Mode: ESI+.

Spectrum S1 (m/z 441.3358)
STRONG (above 15% of base peak) | 389.2687 371.2582 [C24H35O3+ loss of C5H10] 353.2478 [C24H33O2+ loss of C5H12O] 335.2368 303.1697 180.1019 177.0546 [C10H9O3+] 159.1168 [C12H15+] 145.1013 [C11H13+] 145.0284 [C9H5O2+] 119.0855 [C9H11+] 107.0855 [C8H11+] 95.0856 [C7H11+] 81.0701 [C6H9+]
Annotation: The ion is C29H45O3+. This scan alone may not settle the call. RT = 3.8 min

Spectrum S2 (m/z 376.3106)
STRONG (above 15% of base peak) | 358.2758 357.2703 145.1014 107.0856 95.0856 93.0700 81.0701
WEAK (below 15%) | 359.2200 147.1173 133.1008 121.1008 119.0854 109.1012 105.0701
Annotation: Small ions: 147.1173 C11H15+, 145.1014 C11H13+, 119.0854 C9H11+, 109.1012 C8H13+, 107.0856 C8H11+, 105.0701 C8H9+, 95.0856 C7H11+, 93.0700 C7H9+, 81.0701 C6H9+. RT = 3.8 min

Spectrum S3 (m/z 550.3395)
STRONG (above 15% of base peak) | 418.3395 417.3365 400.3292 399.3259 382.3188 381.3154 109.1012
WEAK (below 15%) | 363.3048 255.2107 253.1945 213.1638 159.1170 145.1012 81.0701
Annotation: The ion is C27H52NO8S+. RT = 3.8 min

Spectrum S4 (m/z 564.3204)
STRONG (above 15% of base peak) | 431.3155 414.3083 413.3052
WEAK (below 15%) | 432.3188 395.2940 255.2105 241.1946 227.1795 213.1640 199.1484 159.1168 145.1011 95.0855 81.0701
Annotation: Ion C27H50NO9S+, likely [M+NH4]+ of C27H46O9S; structure open. RT = 3.8 min

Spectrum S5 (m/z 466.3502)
STRONG (above 15% of base peak) | 431.3165 [C27H43O4+ loss of H2O + NH3] 414.3090 413.3052 [C27H41O3+ loss of 2 H2O + NH3] 395.2949 [C27H39O2+ loss of H9NO3] 159.1167 [C12H15+] 156.0774 145.1008 [C11H13+] 133.1012 119.0856 [C9H11+] 110.0713 107.0856 [C8H11+] 95.0854 [C7H11+] 81.0701 [C6H9+]
WEAK (below 15%) | 147.1168 [C11H15+]
Annotation: Ion C27H48NO5+, likely [M+NH4]+ of C27H44O5; structure open. This scan alone may not settle the call. RT = 3.8 min.
Chance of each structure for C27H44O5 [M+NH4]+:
CC(=CCCC(C)C1CCC2C3C(O)CC4CC(O)CCC4(C)C3CC(O)C12C)C(=O)O 0.11
CC(CCC(O)C(C)C(=O)O)C1CCC2C3C(O)C=C4CC(O)CCC4(C)C3CCC12C 0.05
something else 0.84

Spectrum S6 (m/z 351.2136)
STRONG (above 15% of base peak) | 351.2143 [precursor]
WEAK (below 15%) | 333.2037 [C18H30NaO4+ loss of H2O] 315.1948 269.1897 245.1514 [C14H22NaO2+ loss of C4H10O3] 133.1011 123.1167 [C9H15+] 121.1009 119.0852 [C9H11+] 111.0417 [C4H8NaO2+] 109.1013 [C8H13+] 107.0855 [C8H11+] 95.0858 [C7H11+] 81.0702 [C6H9+]
Annotation: Tentative composition C18H32NaO5+. The call may need more than this one scan. RT = 3.9 min

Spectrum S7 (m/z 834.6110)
STRONG (above 15% of base peak) | 374.2774 373.2740 [C24H37O3+] 356.2668 355.2635 [C24H35O2+] 159.1169 [C12H15+]
WEAK (below 15%) | 426.3216 [C24H44NO5+] 391.2850 [C24H39O4+] 337.2525 [C24H33O+] 319.2415 [C24H31+] 213.1638 [C16H21+] 173.1324 [C13H17+] 161.1327 [C12H17+] 147.1169 [C11H15+] 81.0701 [C6H9+]
Annotation: Tentative composition C48H84NO10+. RT = 3.9 min

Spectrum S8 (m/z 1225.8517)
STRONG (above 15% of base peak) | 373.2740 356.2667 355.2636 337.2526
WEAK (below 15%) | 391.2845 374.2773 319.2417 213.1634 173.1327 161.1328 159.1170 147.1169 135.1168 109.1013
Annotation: Small ions: 173.1327 C13H17+, 161.1328 C12H17+, 159.1170 C12H15+, 147.1169 C11H15+. RT = 4.0 min

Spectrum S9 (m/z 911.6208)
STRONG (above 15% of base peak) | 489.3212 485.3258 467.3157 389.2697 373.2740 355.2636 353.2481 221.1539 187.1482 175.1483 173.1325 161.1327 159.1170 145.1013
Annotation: Small ions: 173.1325 C13H17+, 161.1327 C12H17+, 159.1170 C12H15+, 145.1013 C11H13+. RT = 4.0 min

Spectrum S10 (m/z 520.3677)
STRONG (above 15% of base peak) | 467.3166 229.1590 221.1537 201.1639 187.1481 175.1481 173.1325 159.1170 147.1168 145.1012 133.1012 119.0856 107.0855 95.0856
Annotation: Tentative formulas, best first: C27H54NO6S+ (96% of fragment height). Small ions: 173.1325 C13H17+, 159.1170 C12H15+, 147.1168 C11H15+, 145.1012 C11H13+, 119.0856 C9H11+, 107.0855 C8H11+, 95.0856 C7H11+. RT = 4.0 min

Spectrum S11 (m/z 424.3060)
STRONG (above 15% of base peak) | 389.2685 [C24H37O4+ loss of H2O + NH3] 371.2581 [C24H35O3+ loss of 2 H2O + NH3] 354.2510 353.2475 [C24H33O2+ loss of H9NO3] 335.2365 [C24H31O+ loss of H11NO4] 317.2258 271.1689 253.1585 245.1534 235.1481
WEAK (below 15%) | 372.2616 336.2400 227.1430 [C16H19O+ loss of C8H23NO4] 95.0855 [C7H11+]
Annotation: Tentatively 7-Ketodeoxycholic acid, CC(CCC(=O)O)C1CCC2C3C(=O)CC4CC(O)CCC4(C)C3CC(O)C12C (C24H38O5, [M+NH4]+). Class: Steroids and steroid derivatives. RT = 4.0 min.
Chance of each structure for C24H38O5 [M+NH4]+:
7-Ketodeoxycholic acid, CC(CCC(=O)O)C1CCC2C3C(=O)CC4CC(O)CCC4(C)C3CC(O)C12C 0.66
something else 0.34

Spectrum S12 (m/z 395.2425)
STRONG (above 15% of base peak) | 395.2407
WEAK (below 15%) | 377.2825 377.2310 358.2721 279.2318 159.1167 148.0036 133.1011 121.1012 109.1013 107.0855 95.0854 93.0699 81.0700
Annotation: Neutral losses: H2O to 377.2310. Small ions: 159.1167 C12H15+, 109.1013 C8H13+, 107.0855 C8H11+, 95.0854 C7H11+, 93.0699 C7H9+, 81.0700 C6H9+. RT = 4.0 min

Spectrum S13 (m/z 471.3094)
STRONG (above 15% of base peak) | 431.2771
WEAK (below 15%) | 187.1482 [C14H19+] 175.1483 [C13H19+] 173.1326 [C13H17+] 159.1170 [C12H15+] 147.1169 [C11H15+] 145.1013 [C11H13+] 133.1012 121.1013 119.0856 [C9H11+] 109.1012 [C8H13+] 107.0856 [C8H11+] 95.0856 [C7H11+] 81.0701 [C6H9+]
Annotation: Tentative composition C27H44NaO5+. RT = 4.1 min.
Chance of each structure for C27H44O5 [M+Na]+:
C=CCC1C(O)C2C(CC(O)C3(C)C(C(C)CCC(=O)O)CCC23)C2(C)CCC(O)CC12 0.06
C=CCOC(=O)CCC(C)C1CCC2C3C(O)CC4CC(O)CCC4(C)C3CC(O)C12C 0.05
something else 0.89

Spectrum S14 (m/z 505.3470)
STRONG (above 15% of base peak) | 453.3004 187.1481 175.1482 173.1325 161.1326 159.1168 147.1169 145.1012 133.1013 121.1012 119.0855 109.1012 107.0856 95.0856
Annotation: Tentative formulas, best first: C25H49N2O8+ (95% of fragment height); C37H45O+ (95% of fragment height). Small ions: 173.1325 C13H17+, 161.1326 C12H17+, 159.1168 C12H15+, 147.1169 C11H15+, 145.1012 C11H13+, 119.0855 C9H11+, 109.1012 C8H13+, 107.0856 C8H11+, 95.0856 C7H11+. RT = 4.1 min

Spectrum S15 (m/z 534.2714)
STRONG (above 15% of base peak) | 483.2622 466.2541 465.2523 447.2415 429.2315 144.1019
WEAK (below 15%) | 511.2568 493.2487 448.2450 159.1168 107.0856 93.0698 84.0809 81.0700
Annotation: Tentative formulas, best first: C25H44NO9S+ (95% of fragment height). Small ions: 159.1168 C12H15+, 107.0856 C8H11+, 93.0698 C7H9+, 84.0809 C5H10N+, 81.0700 C6H9+. RT = 4.1 min

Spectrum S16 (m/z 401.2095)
STRONG (above 15% of base peak) | 309.1703 308.1670 [C17H26NO2S+ loss of C2H7NO3] 280.1723 [C16H26NOS+ loss of C3H7NO4] 222.1853 [C14H24NO+ loss of C5H9NO4S] 179.0484 162.0219 [C5H8NO3S+] 155.1430 [C10H19O+] 145.0607 [C5H9N2O3+]
WEAK (below 15%) | 281.1761 262.1798 [C16H24NO2+ loss of C3H9NO3S] 223.1889 223.1689 [C14H23O2+ loss of C5H10N2O3S] 154.0321 [C7H8NOS+] 76.0217 [C2H6NS+]
Annotation: Ion C19H33N2O5S+, likely [M+H]+ of C19H32N2O5S; structure open. Class: Carboxylic acids and derivatives. RT = 4.1 min

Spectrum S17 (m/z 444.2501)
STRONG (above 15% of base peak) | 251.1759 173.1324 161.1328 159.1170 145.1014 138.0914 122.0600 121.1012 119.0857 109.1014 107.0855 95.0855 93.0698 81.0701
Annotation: Tentative formulas, best first: C22H39NO6P+ (100% of fragment height); C24H34N3O5+ (100% of fragment height). Small ions: 173.1324 C13H17+, 161.1328 C12H17+, 159.1170 C12H15+, 145.1014 C11H13+, 119.0857 C9H11+, 109.1014 C8H13+, 107.0855 C8H11+, 95.0855 C7H11+, 93.0698 C7H9+, 81.0701 C6H9+. RT = 4.1 min

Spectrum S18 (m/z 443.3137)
STRONG (above 15% of base peak) | 251.1754 173.1326 [C13H17+] 161.1325 [C12H17+] 159.1171 [C12H15+] 147.1169 [C11H15+] 138.0912 133.1015 121.1011 119.0855 [C9H11+] 114.0913 109.1012 [C8H13+] 107.0856 [C8H11+] 95.0855 [C7H11+] 81.0700 [C6H9+]
Annotation: Tentative composition C28H43O4+. RT = 4.1 min

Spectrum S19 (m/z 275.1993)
STRONG (above 15% of base peak) | 275.2000 [precursor] 259.1723 181.1588 [C12H21O+ loss of C6H6O] 163.1482 [C12H19+ loss of C6H8O2] 133.1010 121.1013 119.0857 [C9H11+ loss of C9H16O2] 107.0855 [C8H11+ loss of C10H16O2] 105.0698 [C8H9+ loss of C10H18O2] 95.0855 [C7H11+ loss of C11H16O2] 83.0857 [C6H11+ loss of C12H16O2] 81.0701 [C6H9+ loss of C12H18O2] 69.0702 [C5H9+] 61.0111
Annotation: The ion is C18H27O2+. RT = 4.1 min

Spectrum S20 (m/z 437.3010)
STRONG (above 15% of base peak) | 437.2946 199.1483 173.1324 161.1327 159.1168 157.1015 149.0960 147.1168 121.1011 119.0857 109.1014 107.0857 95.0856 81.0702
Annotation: Tentative formulas, best first: C24H41N2O5+ (100% of fragment height). If right, neutral C24H40N2O5, [M+H]+. Assuming C24H41N2O5+: assigned ions: 199.1483 C15H19+, 173.1324 C13H17+, 161.1327 C12H17+, 159.1168 C12H15+, 157.1015 C12H13+, 149.0960 C10H13O+, 147.1168 C11H15+, 119.0857 C9H11+, 109.1014 C8H13+, 107.0857 C8H11+, 95.0856 C7H11+, 81.0702 C6H9+. RT = 4.1 min

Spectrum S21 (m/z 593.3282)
STRONG (above 15% of base peak) | 344.1729 [C19H24N2O4+•] 304.1733 303.1697 [C17H23N2O3+] 180.1019 [C10H14NO2+]
WEAK (below 15%) | 593.3264 [precursor] 343.1648 [C19H23N2O4+] 301.1538 [C17H21N2O3+] 301.1066 181.1054 126.0219 124.0757 [C7H10NO+] 121.1009 109.1010 107.0860
Annotation: Tentatively Urobilinogen, CCC1=C(C)C(Cc2[nH]c(Cc3[nH]c(CC4NC(=O)C(C)=C4CC)c(C)c3CCC(=O)O)c(CCC(=O)O)c2C)NC1=O (C33H44N4O6, [M+H]+). Class: Tetrapyrroles and derivatives. RT = 4.1 min.
Chance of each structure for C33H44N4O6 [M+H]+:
Urobilinogen, CCC1=C(C)C(Cc2[nH]c(Cc3[nH]c(CC4NC(=O)C(C)=C4CC)c(C)c3CCC(=O)O)c(CCC(=O)O)c2C)NC1=O 0.60
CCC1=C(C)C(Cc2[nH]c(Cc3[nH]c(CC4NC(=O)C(CC)=C4C)c(C)c3CCC(=O)O)c(CCC(=O)O)c2C)NC1=O 0.06
something else 0.34

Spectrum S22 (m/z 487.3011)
STRONG (above 15% of base peak) | 199.1481 [C15H19+] 187.1480 [C14H19+] 185.1325 [C14H17+] 173.1328 [C13H17+] 171.1166 [C13H15+] 161.1326 [C12H17+] 159.1167 [C12H15+] 147.1168 [C11H15+] 145.1012 [C11H13+] 133.1011 119.0856 [C9H11+] 109.1010 [C8H13+] 107.0854 [C8H11+] 95.0856 [C7H11+]
Annotation: Ion C27H44NaO6+, likely [M+Na]+ of C27H44O6; structure open. Another ion of the same compound would help confirm this. RT = 4.2 min

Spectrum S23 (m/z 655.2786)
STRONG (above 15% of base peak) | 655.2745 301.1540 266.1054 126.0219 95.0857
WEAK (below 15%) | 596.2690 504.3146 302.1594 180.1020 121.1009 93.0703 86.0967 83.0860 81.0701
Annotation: Small ions: 95.0857 C7H11+, 93.0703 C7H9+, 86.0967 C5H12N+, 83.0860 C6H11+, 81.0701 C6H9+. RT = 4.2 min

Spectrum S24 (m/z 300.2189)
STRONG (above 15% of base peak) | 283.1721 163.1482 [C12H19+ loss of C4H11NO4] 161.1326 [C12H17+ loss of C4H13NO4] 139.0754 [C8H11O2+ loss of C8H19NO2] 123.1167 [C9H15+ loss of C7H15NO4] 121.1012 109.1013 [C8H13+ loss of C8H17NO4] 107.0856 [C8H11+ loss of C8H19NO4] 95.0855 [C7H11+] 93.0699 [C7H9+] 81.0701 [C6H9+] 79.0544 [C6H7+] 69.0703 [C5H9+] 67.0546 [C5H7+]
Annotation: Ion C16H30NO4+, likely [M+NH4]+ of C16H26O4; structure open. This scan alone may not settle the call. RT = 4.2 min

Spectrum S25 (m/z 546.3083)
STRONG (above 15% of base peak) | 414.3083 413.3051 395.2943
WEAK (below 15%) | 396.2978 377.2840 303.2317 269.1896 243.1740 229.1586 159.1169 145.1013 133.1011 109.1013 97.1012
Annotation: Tentative composition C27H48NO8S+. RT = 4.2 min

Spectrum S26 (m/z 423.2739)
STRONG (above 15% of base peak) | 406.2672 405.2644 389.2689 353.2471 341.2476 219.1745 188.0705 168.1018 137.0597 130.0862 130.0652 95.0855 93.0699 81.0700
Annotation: Tentative formulas, best first: C25H35N4O2+ (91% of fragment height). Neutral losses: H2O to 405.2644. Small ions: 130.0652 C9H8N+, 95.0855 C7H11+, 93.0699 C7H9+, 81.0700 C6H9+. Commonly read as 130.0652 (indole methylene), though other structures fit. RT = 4.2 min

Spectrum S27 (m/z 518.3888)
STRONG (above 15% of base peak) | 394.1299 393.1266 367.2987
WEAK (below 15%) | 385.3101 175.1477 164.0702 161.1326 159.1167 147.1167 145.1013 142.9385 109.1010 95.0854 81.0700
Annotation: Small ions: 161.1326 C12H17+, 159.1167 C12H15+, 147.1167 C11H15+, 145.1013 C11H13+, 109.1010 C8H13+, 95.0854 C7H11+, 81.0700 C6H9+. RT = 4.3 min

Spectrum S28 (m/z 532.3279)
STRONG (above 15% of base peak) | 399.3256 382.3183 381.3152 364.3079 363.3049 281.2254 [C21H29+] 255.2103 [C19H27+] 251.1795 [C19H23+] 225.1637 [C17H21+] 127.1118 [C8H15O+] 109.1012 [C8H13+] 95.0855 [C7H11+]
WEAK (below 15%) | 400.3297 253.1947 [C19H25+]
Annotation: Tentative composition C27H50NO7S+. RT = 4.3 min

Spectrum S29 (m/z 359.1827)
STRONG (above 15% of base peak) | 359.1829 [precursor]
WEAK (below 15%) | 341.1727 [C19H26NaO4+ loss of H2O] 162.1359 161.1325 [C12H17+ loss of C7H11NaO5] 149.1328 [C11H17+] 147.1168 [C11H15+] 135.1168 [C10H15+] 121.1013 119.0858 [C9H11+] 109.1011 [C8H13+] 107.0855 [C8H11+] 95.0856 [C7H11+] 93.0700 [C7H9+] 81.0701 [C6H9+]
Annotation: Ion C19H28NaO5+, likely [M+Na]+ of C19H28O5; structure open. RT = 4.3 min

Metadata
Organism: Mus musculus
MS platform: Q Exactive
Study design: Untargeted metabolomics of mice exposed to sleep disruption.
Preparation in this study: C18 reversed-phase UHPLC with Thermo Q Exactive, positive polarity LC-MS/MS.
Strain: C57BL/6N
Treatment: sleep disruption (group not specified)
Method: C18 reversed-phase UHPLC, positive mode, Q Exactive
Project: ONR MouseStudy
MassIVE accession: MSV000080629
